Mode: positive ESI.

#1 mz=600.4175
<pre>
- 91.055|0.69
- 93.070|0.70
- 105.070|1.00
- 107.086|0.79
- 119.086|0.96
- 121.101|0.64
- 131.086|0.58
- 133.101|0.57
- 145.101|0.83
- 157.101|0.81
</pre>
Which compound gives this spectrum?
By mass alone: 157.101 C12H13+, 145.101 C11H13+, 133.101 C10H13+, 131.086 C10H11+, 121.101 C9H13+, 119.086 C9H11+, 107.086 C8H11+, 105.070 C8H9+, 93.070 C7H9+, 91.055 C7H7+. Possible markers: 91.055 (benzyl or tropylium). Tentative formulas, best first: C36H59NO4P+ (96% of fragment height). CE 27.5.

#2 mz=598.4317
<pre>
- 67.055|0.88 C5H7+
- 79.055|0.65 C6H7+
- 81.071|1.00 C6H9+
- 91.055|0.46 C7H7+
- 93.070|0.83 C7H9+
- 95.086|0.39 C7H11+
- 107.086|0.46 C8H11+
- 269.175|0.62 C15H25O4+
- 463.305|0.97
- 545.386|0.35 C33H53O6+ (loss of 2 H2O + NH3)
</pre>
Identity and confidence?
Ion C33H60NO8+, likely [M+NH4]+ of C33H56O8; structure open. CE 27.5.

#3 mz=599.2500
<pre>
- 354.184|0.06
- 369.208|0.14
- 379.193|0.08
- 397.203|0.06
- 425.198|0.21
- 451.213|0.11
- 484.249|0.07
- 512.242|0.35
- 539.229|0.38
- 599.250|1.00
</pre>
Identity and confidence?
Mass differences fit C2H4O2 to 539.229. Tentative formulas, best first: C27H44NaO11S+ (94% of fragment height). CE 27.5.

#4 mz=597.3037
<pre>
- 55.055|0.13 C4H7+
- 57.034|0.08 C3H5O+
- 67.055|0.28 C5H7+
- 69.071|0.18 C5H9+
- 79.055|0.09 C6H7+
- 81.071|0.27 C6H9+
- 93.070|0.11 C7H9+
- 95.086|0.22 C7H11+
- 98.985|0.09 H4O4P+
- 337.274|1.00 C21H37O3+
</pre>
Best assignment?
Tentatively the lipid LPI 18:2 (C27H49O12P, [M+H]+). CE 27.5.

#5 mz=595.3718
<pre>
- 69.071|0.19 C5H9+
- 81.071|0.32 C6H9+
- 85.029|0.27 C4H5O2+
- 95.086|0.32 C7H11+
- 109.102|0.22 C8H13+
- 285.076|0.34 C16H13O5+
- 286.079|0.28
- 287.055|1.00
- 287.083|0.23
- 449.112|0.18
</pre>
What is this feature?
Ion C29H55O12+, likely [M+H]+ of C29H54O12; structure open. CE 27.5.

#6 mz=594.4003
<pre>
- 67.055|0.36 C5H7+
- 79.055|0.29 C6H7+
- 81.071|0.41 C6H9+
- 93.071|0.43 C7H9+
- 95.086|0.33 C7H11+
- 135.117|0.35 C10H15+
- 179.143|0.32 C12H19O+
- 227.128|0.36 C12H19O4+
- 283.154|0.47 C15H23O5+
- 559.363|1.00 C33H51O7+ (loss of H2O + NH3)
</pre>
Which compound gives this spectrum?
Ion C33H56NO8+, likely [M+NH4]+ of C33H52O8; structure open. CE 27.5.

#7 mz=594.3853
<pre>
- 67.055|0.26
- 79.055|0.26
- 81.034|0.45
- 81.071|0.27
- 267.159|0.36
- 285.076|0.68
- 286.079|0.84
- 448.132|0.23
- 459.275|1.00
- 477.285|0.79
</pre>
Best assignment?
By mass alone: 81.071 C6H9+. CE 27.5.

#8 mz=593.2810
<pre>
- 61.029|0.09 C2H5O2+
- 67.055|0.10 C5H7+
- 81.071|0.16 C6H9+
- 85.029|0.14 C4H5O2+
- 93.071|0.12 C7H9+
- 97.029|0.09 C5H5O2+
- 149.133|0.09 C11H17+
- 269.175|0.39 C15H25O4+
- 285.076|1.00 C16H13O5+
- 447.129|0.14
</pre>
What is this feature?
Best ion formula, uncertain: C27H45O14+. CE 27.5.

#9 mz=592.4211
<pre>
- 67.055|0.43 C5H7+
- 79.055|0.59 C6H7+
- 81.071|0.52 C6H9+
- 91.055|0.50 C7H7+
- 93.070|0.67 C7H9+
- 95.086|0.38 C7H11+
- 105.070|0.35 C8H9+
- 277.217|0.40 C18H29O2+
- 281.175|0.60 C16H25O4+
- 557.384|1.00 C34H53O6+ (loss of H2O + NH3)
</pre>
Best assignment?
Best ion formula, uncertain: C34H58NO7+. CE 27.5.

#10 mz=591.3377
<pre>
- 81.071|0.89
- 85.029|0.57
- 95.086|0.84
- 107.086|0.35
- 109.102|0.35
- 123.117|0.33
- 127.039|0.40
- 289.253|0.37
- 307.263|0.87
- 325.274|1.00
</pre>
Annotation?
Tentative formulas, best first: C29H51O12+ (83% of fragment height). The first would be C29H50O12 as [M+H]+. Under C29H51O12+: fragment formulas: 325.274 C20H37O3+, 307.263 C20H35O2+, 289.253 C20H33O+, 127.039 C6H7O3+, 123.117 C9H15+, 109.102 C8H13+, 107.086 C8H11+, 95.086 C7H11+, 85.029 C4H5O2+, 81.071 C6H9+. CE 27.5.

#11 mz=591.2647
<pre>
- 61.029|0.86 C2H5O2+
- 81.034|0.97 C5H5O+
- 85.029|1.00 C4H5O2+
- 91.040|0.59 C3H7O3+
- 95.050|0.58 C6H7O+
- 97.029|0.83 C5H5O2+
- 235.133|0.61 C14H19O3+
- 267.159|0.48 C15H23O4+
- 309.170|0.53 C17H25O5+
- 375.181|0.41
</pre>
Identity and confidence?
Ion C27H43O14+, likely [M+H]+ of C27H42O14; structure open. CE 27.5.

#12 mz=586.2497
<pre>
- 91.055|0.12 C7H7+
- 93.034|0.10 C6H5O+
- 106.042|0.25 C7H6O+•
- 121.065|0.26 C8H9O+
- 149.060|0.38 C9H9O2+
- 153.091|0.10 C9H13O2+
- 177.055|0.19 C10H9O3+
- 181.086|0.19 C10H13O3+
- 191.070|0.11 C11H11O3+
- 209.081|1.00 C11H13O4+
</pre>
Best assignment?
[M+NH4]+ of C27H36O13; a weak lead is Citrusin B, COc1cc(C(O)C(CO)Oc2c(OC)cc(C=CCO)cc2OC)ccc1OC1OC(CO)C(O)C(O)C1O or something close to it. CE 27.5.
Possible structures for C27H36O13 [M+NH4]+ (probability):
  Citrusin B, COc1cc(C(O)C(CO)Oc2c(OC)cc(C=CCO)cc2OC)ccc1OC1OC(CO)C(O)C(O)C1O 0.29
  Guaiacylglycerol beta-sinapyl ether 7-O-glucoside, COc1cc(C(OC2OC(CO)C(O)C(O)C2O)C(CO)Oc2c(OC)cc(C=CCO)cc2OC)ccc1O 0.11
  COc1cc(C(O)C(CO)Oc2c(OC)cc(C=CCOC3OC(CO)C(O)C(O)C3O)cc2OC)ccc1O 0.03
  none of these 0.57

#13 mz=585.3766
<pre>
- 67.055|0.09 C5H7+
- 69.071|0.06 C5H9+
- 81.071|0.09 C6H9+
- 93.071|0.05 C7H9+
- 95.086|0.07 C7H11+
- 105.070|0.04 C8H9+
- 107.086|0.04 C8H11+
- 109.102|0.11 C8H13+
- 249.110|0.27 C12H18NaO4+
- 585.376|1.00 C33H54NaO7+ precursor
</pre>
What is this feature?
Ion C33H54NaO7+, likely [M+Na]+ of C33H54O7; structure open. CE 27.5.

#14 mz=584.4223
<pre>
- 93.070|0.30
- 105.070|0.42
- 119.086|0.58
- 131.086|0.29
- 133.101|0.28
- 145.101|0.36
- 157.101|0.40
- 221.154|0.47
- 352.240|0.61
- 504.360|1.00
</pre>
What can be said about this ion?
By mass alone: 157.101 C12H13+, 145.101 C11H13+, 133.101 C10H13+, 131.086 C10H11+, 119.086 C9H11+, 105.070 C8H9+, 93.070 C7H9+. Tentative formulas, best first: C36H59NO3P+ (96% of fragment height). CE 27.5.

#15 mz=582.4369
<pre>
- 67.055|0.70 C5H7+
- 79.055|0.32 C6H7+
- 81.071|0.42 C6H9+
- 91.055|0.30 C7H7+
- 93.071|0.48 C7H9+
- 109.102|0.49 C8H13+
- 119.086|0.32 C9H11+
- 335.258|0.32 C21H35O3+
- 489.358|1.00 C30H49O5+ (loss of C3H11NO2)
- 547.398|0.50 C33H55O6+ (loss of H2O + NH3)
</pre>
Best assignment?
Ion C33H60NO7+, likely [M+NH4]+ of C33H56O7; structure open. CE 27.5.

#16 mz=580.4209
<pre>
- 67.055|0.41 C5H7+
- 81.071|0.43 C6H9+
- 93.070|0.29 C7H9+
- 95.086|0.45 C7H11+
- 135.117|0.27 C10H15+
- 163.112|0.35 C11H15O+
- 227.128|0.45 C12H19O4+
- 283.154|0.37 C15H23O5+
- 337.274|1.00 C21H37O3+
- 545.384|0.65 C33H53O6+ (loss of H2O + NH3)
</pre>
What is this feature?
Best ion formula, uncertain: C33H58NO7+. CE 27.5.

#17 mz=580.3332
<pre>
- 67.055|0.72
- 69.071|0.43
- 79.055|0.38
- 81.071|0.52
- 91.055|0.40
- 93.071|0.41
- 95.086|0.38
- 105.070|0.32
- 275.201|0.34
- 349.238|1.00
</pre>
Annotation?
By mass alone: 105.070 C8H9+, 95.086 C7H11+, 93.071 C7H9+, 91.055 C7H7+. Possible markers: 91.055 (benzyl or tropylium). CE 27.5.

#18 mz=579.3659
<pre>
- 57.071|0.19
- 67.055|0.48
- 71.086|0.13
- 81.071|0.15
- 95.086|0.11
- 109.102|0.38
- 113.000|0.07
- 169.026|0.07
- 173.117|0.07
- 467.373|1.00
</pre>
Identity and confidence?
By mass alone: 173.117 C9H17O3+, 109.102 C8H13+, 95.086 C7H11+, 81.071 C6H9+. CE 27.5.

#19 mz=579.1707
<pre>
- 85.029|0.06 C4H5O2+
- 91.055|0.05 C7H7+
- 97.029|0.11 C5H5O2+
- 99.045|0.05 C5H7O2+
- 103.039|0.08 C4H7O3+
- 119.049|0.16 C8H7O+
- 127.039|0.55 C6H7O3+
- 145.050|0.06 C6H9O4+
- 147.044|1.00 C9H7O2+
- 453.139|0.05 C21H25O11+
</pre>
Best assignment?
[M+H]+ of C27H30O14; a weak lead is Cc1occc(=O)c1OC1OC(COC(=O)CC(C)(O)CC(=O)O)C(O)C(OC(=O)C=Cc2ccc(O)cc2)C1O or something close to it. CE 27.5.
Possible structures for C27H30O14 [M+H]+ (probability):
  Cc1occc(=O)c1OC1OC(COC(=O)CC(C)(O)CC(=O)O)C(O)C(OC(=O)C=Cc2ccc(O)cc2)C1O 0.27
  Cc1occc(=O)c1OC1OC(COC(=O)CC(C)(O)CC(=O)O)C(OC(=O)C=Cc2ccc(O)cc2)C(O)C1O 0.14
  Cc1occc(=O)c1OC1OC(COC(=O)CC(C)(O)CC(=O)O)C(O)C(O)C1OC(=O)C=Cc1ccc(O)cc1 0.13
  none of these 0.46

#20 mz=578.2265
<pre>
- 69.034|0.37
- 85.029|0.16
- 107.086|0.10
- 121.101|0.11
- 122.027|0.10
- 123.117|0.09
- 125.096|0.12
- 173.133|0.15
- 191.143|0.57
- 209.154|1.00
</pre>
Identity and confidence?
By mass alone: 173.133 C13H17+, 125.096 C8H13O+, 123.117 C9H15+, 121.101 C9H13+, 107.086 C8H11+, 85.029 C4H5O2+. CE 27.5.

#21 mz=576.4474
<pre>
- 57.071|0.28 C4H9+
- 67.055|0.17 C5H7+
- 71.086|0.20 C5H11+
- 81.034|0.55 C5H5O+
- 81.071|0.17 C6H9+
- 83.086|0.17 C6H11+
- 193.123|0.18 C12H17O2+
- 267.159|1.00 C15H23O4+
- 313.274|0.90 C19H37O3+
- 505.389|0.72 C31H53O5+ (loss of H9NO3)
</pre>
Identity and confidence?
Best ion formula, uncertain: C31H62NO8+. CE 27.5.

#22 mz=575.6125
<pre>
- 57.071|0.75 C4H9+
- 67.055|0.52 C5H7+
- 69.071|0.67 C5H9+
- 71.086|0.67 C5H11+
- 81.071|0.96 C6H9+
- 83.086|0.59 C6H11+
- 85.102|0.43 C6H13+
- 95.086|1.00 C7H11+
- 97.102|0.56 C7H13+
- 109.102|0.63 C8H13+
</pre>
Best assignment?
Best ion formula, uncertain: C40H79O+. CE 27.5.

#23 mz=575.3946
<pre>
- 67.055|0.65 C5H7+
- 79.055|0.73 C6H7+
- 81.071|0.63 C6H9+
- 91.055|0.60 C7H7+
- 93.071|0.90 C7H9+
- 105.070|0.42 C8H9+
- 179.143|0.71 C12H19O+
- 277.217|0.67 C18H29O2+
- 281.175|0.78 C16H25O4+
- 557.384|1.00 C34H53O6+ (loss of H2O)
</pre>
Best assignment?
Best ion formula, uncertain: C34H55O7+. CE 27.5.

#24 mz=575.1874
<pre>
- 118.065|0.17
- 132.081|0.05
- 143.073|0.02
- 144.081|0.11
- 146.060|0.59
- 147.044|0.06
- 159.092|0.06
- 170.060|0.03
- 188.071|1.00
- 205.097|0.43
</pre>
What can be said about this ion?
Tentative formulas, best first: C27H31N2O12+ (92% of fragment height). Under C27H31N2O12+: peaks explained: 205.097 C11H13N2O2+, 188.071 C11H10NO2+, 159.092 C10H11N2+, 147.044 C9H7O2+, 146.060 C9H8NO+, 144.081 C10H10N+, 132.081 C9H10N+, 118.065 C8H8N+. CE 27.5.

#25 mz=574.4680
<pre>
- 57.071|0.34 C4H9+
- 67.055|0.42 C5H7+
- 71.050|0.19 C4H7O+
- 71.086|0.20 C5H11+
- 81.071|0.66 C6H9+
- 95.086|0.22 C7H11+
- 301.201|0.20 C16H29O5+
- 313.274|0.28 C19H37O3+
- 481.389|1.00 C29H53O5+ (loss of C3H11NO2)
- 539.431|0.52 C32H59O6+ (loss of H2O + NH3)
</pre>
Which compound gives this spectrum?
Best ion formula, uncertain: C32H64NO7+. CE 27.5.

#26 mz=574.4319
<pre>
- 57.071|0.46 C4H9+
- 67.055|0.56 C5H7+
- 81.071|0.42 C6H9+
- 87.045|0.41 C4H7O2+
- 163.112|0.44 C11H15O+
- 265.144|0.69 C15H21O4+
- 283.154|1.00 C15H23O5+
- 301.165|0.91 C15H25O6+
- 313.274|0.92 C19H37O3+
- 539.394|0.48 C31H55O7+ (loss of H2O + NH3)
</pre>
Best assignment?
Best ion formula, uncertain: C31H60NO8+. CE 27.5.

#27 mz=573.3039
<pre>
- 57.071|0.23 C4H9+
- 67.055|0.14 C5H7+
- 71.086|0.20 C5H11+
- 79.055|0.09 C6H7+
- 81.071|0.14 C6H9+
- 85.102|0.10 C6H13+
- 95.086|0.15 C7H11+
- 98.985|0.25 H4O4P+
- 155.010|0.20 C3H8O5P+
- 313.274|1.00 C19H37O3+
</pre>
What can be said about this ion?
Probably LPI 16:0, C25H49O12P, as [M+H]+. CE 27.5.

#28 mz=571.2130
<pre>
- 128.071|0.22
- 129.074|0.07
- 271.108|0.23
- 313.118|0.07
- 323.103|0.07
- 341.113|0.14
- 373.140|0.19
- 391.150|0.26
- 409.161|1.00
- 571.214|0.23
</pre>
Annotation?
Mass differences fit C6H10O5 to 409.161, C6H12O6 to 391.150. By mass alone: 128.071 C6H10NO2+. CE 27.5.

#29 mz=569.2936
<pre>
- 55.055|0.01 C4H7+
- 67.055|0.02 C5H7+
- 79.055|0.02 C6H7+
- 81.034|0.01 C5H5O+
- 81.071|0.02 C6H9+
- 184.074|0.02 C9H12O4+•
- 259.079|0.02 C9H16NaO7+
- 331.100|0.01 C12H20NaO9+
- 471.220|0.08 C21H36NaO10+ (loss of C6H10O)
- 569.294|1.00 C27H46NaO11+ precursor
</pre>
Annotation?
Best ion formula, uncertain: C27H46NaO11+. The call may need more than this one scan. CE 27.5.

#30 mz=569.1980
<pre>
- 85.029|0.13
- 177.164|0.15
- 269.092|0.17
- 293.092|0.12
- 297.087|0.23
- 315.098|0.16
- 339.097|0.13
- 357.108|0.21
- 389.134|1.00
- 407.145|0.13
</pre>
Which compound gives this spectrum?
Mass differences fit C6H10O5 to 407.145, C6H12O6 to 389.134. By mass alone: 85.029 C4H5O2+. CE 27.5.

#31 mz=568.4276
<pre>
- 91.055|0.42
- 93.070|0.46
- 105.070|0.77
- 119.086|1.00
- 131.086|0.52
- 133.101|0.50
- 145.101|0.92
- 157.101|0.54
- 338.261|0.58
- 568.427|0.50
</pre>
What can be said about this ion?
By mass alone: 157.101 C12H13+, 145.101 C11H13+, 133.101 C10H13+, 131.086 C10H11+, 119.086 C9H11+, 105.070 C8H9+, 93.070 C7H9+, 91.055 C7H7+. Possible markers: 91.055 (benzyl or tropylium). Tentative formulas, best first: C36H59NO2P+ (100% of fragment height). CE 27.5.

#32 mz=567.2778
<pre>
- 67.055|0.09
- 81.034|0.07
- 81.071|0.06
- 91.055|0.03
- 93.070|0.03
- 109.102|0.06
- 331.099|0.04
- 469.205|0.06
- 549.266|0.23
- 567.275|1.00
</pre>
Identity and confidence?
By mass alone: 109.102 C8H13+, 93.070 C7H9+, 81.071 C6H9+, 81.034 C5H5O+. CE 27.5.

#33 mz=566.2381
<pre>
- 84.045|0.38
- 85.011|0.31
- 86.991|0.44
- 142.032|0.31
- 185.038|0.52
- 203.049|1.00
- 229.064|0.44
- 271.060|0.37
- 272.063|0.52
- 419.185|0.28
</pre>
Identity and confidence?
By mass alone: 84.045 C4H6NO+. Possible markers: 84.045 (glutamate or glutamine fragment). CE 27.5.

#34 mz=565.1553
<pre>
- 295.060|0.85 C17H11O5+
- 307.060|0.65 C18H11O5+
- 325.071|0.88 C18H13O6+
- 337.071|0.63 C19H13O6+
- 349.070|0.43
- 379.081|1.00
- 397.092|0.51 C21H17O8+
- 457.113|0.49 C23H21O10+
- 469.114|0.44 C24H21O10+ (loss of C2H8O4)
- 529.134|0.45 C26H25O12+ (loss of 2 H2O)
</pre>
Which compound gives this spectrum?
The ion is C26H29O14+. Class: Flavonoids. CE 27.5.

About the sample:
Organism listed for the study: Robinia pseudoacacia
Mass spectrometer: Q Exactive
Data set: Reference metabolome of Robinia pseudoacacia, several tissues, redundant spectra removed
